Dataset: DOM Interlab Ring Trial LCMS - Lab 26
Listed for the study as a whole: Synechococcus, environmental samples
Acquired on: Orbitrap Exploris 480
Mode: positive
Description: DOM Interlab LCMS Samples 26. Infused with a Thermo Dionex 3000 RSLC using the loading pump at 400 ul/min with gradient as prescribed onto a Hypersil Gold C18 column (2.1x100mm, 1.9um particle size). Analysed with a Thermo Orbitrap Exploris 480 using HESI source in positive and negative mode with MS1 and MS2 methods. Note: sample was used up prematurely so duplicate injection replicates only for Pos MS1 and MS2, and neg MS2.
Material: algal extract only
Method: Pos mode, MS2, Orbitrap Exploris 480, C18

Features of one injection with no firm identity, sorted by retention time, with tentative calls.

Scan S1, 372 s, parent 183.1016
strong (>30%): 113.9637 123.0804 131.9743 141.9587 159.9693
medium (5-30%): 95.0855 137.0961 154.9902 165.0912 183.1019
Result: The ion is C10H15O3+. This scan alone may not settle the call. Some main peaks are unassigned, so the spectrum may be mixed.

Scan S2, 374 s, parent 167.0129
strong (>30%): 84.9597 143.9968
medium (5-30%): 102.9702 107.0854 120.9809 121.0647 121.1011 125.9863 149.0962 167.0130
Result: Likely inorganic or metal-containing ion. Estimated probability 0.80.

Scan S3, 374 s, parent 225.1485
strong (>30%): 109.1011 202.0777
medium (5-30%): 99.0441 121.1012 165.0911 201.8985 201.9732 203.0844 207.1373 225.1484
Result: Likely formula C13H20O3 ([M+H]+, ion C13H21O3+).

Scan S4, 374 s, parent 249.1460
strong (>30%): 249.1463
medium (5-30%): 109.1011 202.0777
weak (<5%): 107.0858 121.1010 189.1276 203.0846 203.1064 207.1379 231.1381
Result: The ion is C13H22NaO3+. Another ion of the same compound would help confirm this.

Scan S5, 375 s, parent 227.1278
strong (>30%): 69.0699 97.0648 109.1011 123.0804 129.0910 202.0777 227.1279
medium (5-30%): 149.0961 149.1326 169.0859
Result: Likely formula C12H18O4 ([M+H]+, ion C12H19O4+). Estimated probability 0.84.
Peak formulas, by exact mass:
  69.0699: C5H9+ loss of C7H10O4
  97.0648: C6H9O+ loss of C6H10O3
  109.1011: C8H13+ loss of C4H6O4
  123.0804: C8H11O+ loss of C4H8O3
  129.0910: C7H13O2+ loss of C5H6O2
  149.0961: C10H13O+ loss of C2H6O3
  149.1326: C11H17+ loss of CH2O4
  169.0859: C9H13O3+ loss of C3H6O
  227.1279: C12H19O4+ (precursor)

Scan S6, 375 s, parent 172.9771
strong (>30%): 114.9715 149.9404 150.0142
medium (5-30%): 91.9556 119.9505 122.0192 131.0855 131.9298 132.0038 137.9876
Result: Likely inorganic or metal-containing ion. Estimated probability 0.80.

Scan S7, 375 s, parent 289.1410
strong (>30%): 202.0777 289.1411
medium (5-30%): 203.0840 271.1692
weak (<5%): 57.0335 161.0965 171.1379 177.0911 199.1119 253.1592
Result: The ion is C15H22NaO4+. Another ion of the same compound would help confirm this.

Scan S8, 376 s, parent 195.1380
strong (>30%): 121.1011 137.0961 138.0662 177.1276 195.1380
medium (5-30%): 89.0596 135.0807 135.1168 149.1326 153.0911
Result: Likely formula C12H18O2 ([M+H]+, ion C12H19O2+). Estimated probability 0.87.
Peak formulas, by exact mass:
  121.1011: C9H13+ loss of C3H6O2
  135.0807: C9H11O+ loss of C3H8O
  135.1168: C10H15+ loss of C2H4O2
  137.0961: C9H13O+ loss of C3H6O
  149.1326: C11H17+ loss of CH2O2
  153.0911: C9H13O2+ loss of C3H6
  177.1276: C12H17O+ loss of H2O
  195.1380: C12H19O2+ (precursor)

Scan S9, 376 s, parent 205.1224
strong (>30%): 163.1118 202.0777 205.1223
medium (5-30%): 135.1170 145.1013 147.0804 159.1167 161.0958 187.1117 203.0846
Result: The ion is C13H17O2+.

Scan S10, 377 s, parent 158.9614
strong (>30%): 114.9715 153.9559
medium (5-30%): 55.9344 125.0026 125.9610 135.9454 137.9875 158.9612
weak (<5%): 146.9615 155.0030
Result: Likely inorganic or metal-containing ion. Estimated probability 0.80.

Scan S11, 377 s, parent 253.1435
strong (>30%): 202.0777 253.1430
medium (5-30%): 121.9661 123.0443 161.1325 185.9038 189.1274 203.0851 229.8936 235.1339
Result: Likely formula C14H20O4 ([M+H]+, ion C14H21O4+). Some main peaks are unassigned, so the spectrum may be mixed.

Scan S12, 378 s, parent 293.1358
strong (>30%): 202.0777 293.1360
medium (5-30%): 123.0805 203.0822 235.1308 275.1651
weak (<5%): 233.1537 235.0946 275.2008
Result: The ion is C14H22NaO5+. Another ion of the same compound would help confirm this.

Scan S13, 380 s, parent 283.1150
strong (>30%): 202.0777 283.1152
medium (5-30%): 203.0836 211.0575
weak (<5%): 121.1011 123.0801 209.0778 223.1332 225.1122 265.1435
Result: Ion formula probably C12H20NaO6+. Another ion of the same compound would help confirm this.

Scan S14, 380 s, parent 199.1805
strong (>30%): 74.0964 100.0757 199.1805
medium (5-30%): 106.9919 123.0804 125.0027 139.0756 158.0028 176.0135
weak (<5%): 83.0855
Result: Tentatively 3-cyclohexyl-1,1-diethylurea, CCN(CC)C(=O)NC1CCCCC1 or a related isomer (C11H22N2O, [M+H]+). Estimated probability 0.50.
Structure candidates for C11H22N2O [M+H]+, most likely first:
  47% 3-cyclohexyl-1,1-diethylurea, CCN(CC)C(=O)NC1CCCCC1
  53% other
Peak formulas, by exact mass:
  74.0964: C4H12N+ loss of C7H11NO
  83.0855: C6H11+ loss of C5H12N2O
  100.0757: C5H10NO+ loss of C6H13N
  199.1805: C11H23N2O+ (precursor)

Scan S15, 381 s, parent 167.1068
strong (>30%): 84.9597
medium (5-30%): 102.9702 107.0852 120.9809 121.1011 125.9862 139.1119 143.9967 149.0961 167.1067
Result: Ion formula probably C10H15O2+. Some main peaks are unassigned, so the spectrum may be mixed.

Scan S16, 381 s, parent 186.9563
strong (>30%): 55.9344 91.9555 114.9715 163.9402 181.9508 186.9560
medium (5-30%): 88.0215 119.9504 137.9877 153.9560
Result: Likely inorganic or metal-containing ion. Estimated probability 0.80.

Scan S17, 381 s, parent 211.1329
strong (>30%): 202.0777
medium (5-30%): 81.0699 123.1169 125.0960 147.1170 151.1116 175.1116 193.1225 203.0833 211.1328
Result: Likely formula C12H18O3 ([M+H]+, ion C12H19O3+). Estimated probability 0.84.
Peak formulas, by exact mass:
  81.0699: C6H9+ loss of C6H10O3
  123.1169: C9H15+ loss of C3H4O3
  125.0960: C8H13O+ loss of C4H6O2
  147.1170: C11H15+ loss of CH2O2 + H2O
  151.1116: C10H15O+ loss of C2H4O2
  175.1116: C12H15O+ loss of 2 H2O
  193.1225: C12H17O2+ loss of H2O
  211.1328: C12H19O3+ (precursor)

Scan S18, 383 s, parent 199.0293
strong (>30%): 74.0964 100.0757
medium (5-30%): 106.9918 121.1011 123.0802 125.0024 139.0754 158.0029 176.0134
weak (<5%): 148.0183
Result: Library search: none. No formula scored well.

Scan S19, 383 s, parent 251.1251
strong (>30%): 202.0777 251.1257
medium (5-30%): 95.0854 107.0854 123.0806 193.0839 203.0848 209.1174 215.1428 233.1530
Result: The ion is C12H20NaO4+. Another ion of the same compound would help confirm this.

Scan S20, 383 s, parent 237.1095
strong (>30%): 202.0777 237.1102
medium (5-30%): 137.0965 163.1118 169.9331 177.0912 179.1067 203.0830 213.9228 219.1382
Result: Ion formula probably C11H18NaO4+. This spectrum alone may not be enough to confirm it. Some main peaks are unassigned, so the spectrum may be mixed.

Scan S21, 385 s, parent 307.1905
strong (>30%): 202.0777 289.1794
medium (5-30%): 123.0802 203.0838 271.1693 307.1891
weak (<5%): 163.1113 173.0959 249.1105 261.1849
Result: Ion formula probably C18H27O4+. This spectrum alone may not be enough to confirm it.

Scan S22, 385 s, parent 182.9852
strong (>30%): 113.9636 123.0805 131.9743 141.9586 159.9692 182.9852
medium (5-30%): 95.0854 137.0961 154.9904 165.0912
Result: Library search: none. No formula scored well. Precursor loses CO to 154.9904.

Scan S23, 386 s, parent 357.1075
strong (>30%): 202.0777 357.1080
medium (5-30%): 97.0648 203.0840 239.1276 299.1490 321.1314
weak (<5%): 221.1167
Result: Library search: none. Formula candidates: C21H22ClOS+ (48% of fragment height). Precursor loses HCl to 321.1314. Fragments with one fitting formula: 97.0648 C6H9O+.

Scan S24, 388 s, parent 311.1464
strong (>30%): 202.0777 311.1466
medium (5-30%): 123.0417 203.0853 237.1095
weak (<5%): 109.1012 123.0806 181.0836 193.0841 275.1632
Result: Ion formula probably C14H24NaO6+. This spectrum alone may not be enough to confirm it.

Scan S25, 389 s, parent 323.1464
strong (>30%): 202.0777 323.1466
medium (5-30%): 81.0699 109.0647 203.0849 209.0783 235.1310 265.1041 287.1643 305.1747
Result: Ion formula probably C15H24NaO6+. This spectrum alone may not be enough to confirm it.

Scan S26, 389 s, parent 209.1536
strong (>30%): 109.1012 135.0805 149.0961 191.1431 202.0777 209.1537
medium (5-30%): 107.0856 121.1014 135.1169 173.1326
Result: Likely formula C13H20O2 ([M+H]+, ion C13H21O2+). Estimated probability 0.89.
Peak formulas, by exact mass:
  107.0856: C8H11+ loss of C5H10O2
  109.1012: C8H13+ loss of C5H8O2
  121.1014: C9H13+ loss of C4H8O2
  135.0805: C9H11O+ loss of C4H10O
  135.1169: C10H15+ loss of C3H6O2
  149.0961: C10H13O+ loss of C3H8O
  173.1326: C13H17+ loss of 2 H2O
  191.1431: C13H19O+ loss of H2O
  209.1537: C13H21O2+ (precursor)

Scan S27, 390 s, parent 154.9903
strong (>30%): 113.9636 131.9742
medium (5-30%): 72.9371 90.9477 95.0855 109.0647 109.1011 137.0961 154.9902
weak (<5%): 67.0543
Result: Likely iron adduct ion: FeC4H7N2O+. Estimated probability 0.92.

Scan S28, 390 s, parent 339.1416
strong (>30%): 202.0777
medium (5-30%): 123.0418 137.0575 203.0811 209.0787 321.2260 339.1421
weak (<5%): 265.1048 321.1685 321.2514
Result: Ion formula probably C15H24NaO7+. Another ion of the same compound would help confirm this.

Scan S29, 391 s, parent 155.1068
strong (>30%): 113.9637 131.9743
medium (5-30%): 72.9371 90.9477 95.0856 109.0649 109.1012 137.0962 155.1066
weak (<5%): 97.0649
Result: Ion formula probably C9H15O2+. Some main peaks are unassigned, so the spectrum may be mixed.

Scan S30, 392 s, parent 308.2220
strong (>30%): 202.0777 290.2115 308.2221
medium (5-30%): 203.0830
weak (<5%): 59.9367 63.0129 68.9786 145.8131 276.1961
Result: Ion formula probably C18H30NO3+.

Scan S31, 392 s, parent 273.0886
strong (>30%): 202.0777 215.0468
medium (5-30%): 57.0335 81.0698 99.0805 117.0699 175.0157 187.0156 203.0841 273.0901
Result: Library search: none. Formula candidates: C17H14NaO2+ (78% of fragment height). Fragments with one fitting formula: 117.0699 C9H9+, 99.0805 C6H11O+, 81.0698 C6H9+, 57.0335 C3H5O+.

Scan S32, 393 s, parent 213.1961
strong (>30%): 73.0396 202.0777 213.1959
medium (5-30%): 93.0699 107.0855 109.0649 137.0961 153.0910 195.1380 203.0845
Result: Likely formula C12H24N2O ([M+H]+, ion C12H25N2O+). Some main peaks are unassigned, so the spectrum may be mixed.

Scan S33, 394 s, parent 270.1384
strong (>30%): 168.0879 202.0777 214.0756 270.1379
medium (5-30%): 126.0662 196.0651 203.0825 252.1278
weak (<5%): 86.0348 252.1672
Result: Likely formula C11H19N5OS ([M+H]+, ion C11H20N5OS+). Estimated probability 0.94.
Structure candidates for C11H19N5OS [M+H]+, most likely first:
  49% CS(=O)c1nc(NC2CC2)nc(NC(C)(C)C)n1
  51% other
Peak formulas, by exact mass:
  126.0662: C5H8N3O+ loss of C6H12N2S
  168.0879: C6H10N5O+ loss of C5H10S
  196.0651: C7H10N5S+ loss of C4H10O
  214.0756: C7H12N5OS+ loss of C4H8
  252.1278: C11H18N5S+ loss of H2O
  270.1379: C11H20N5OS+ (precursor)

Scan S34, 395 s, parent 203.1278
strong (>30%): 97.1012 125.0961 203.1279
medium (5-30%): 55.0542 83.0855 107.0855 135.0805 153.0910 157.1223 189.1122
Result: Tentatively COC(=O)CCCCCCCC(=O)O or a related isomer (C10H18O4, [M+H]+). Estimated probability 0.52.
Structure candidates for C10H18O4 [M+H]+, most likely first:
  39% COC(=O)CCCCCCCC(=O)O
  9% Sebacic acid, O=C(O)CCCCCCCCC(=O)O
  52% other
Peak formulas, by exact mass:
  55.0542: C4H7+ loss of C6H12O4
  83.0855: C6H11+ loss of C4H8O4
  97.1012: C7H13+ loss of C3H6O4
  107.0855: C8H11+ loss of C2H8O4
  125.0961: C8H13O+ loss of C2H6O3
  135.0805: C9H11O+ loss of CH8O3
  153.0910: C9H13O2+ loss of CH6O2
  157.1223: C9H17O2+ loss of CH2O2
  189.1122: C9H17O4+ loss of CH2
  203.1279: C10H19O4+ (precursor)
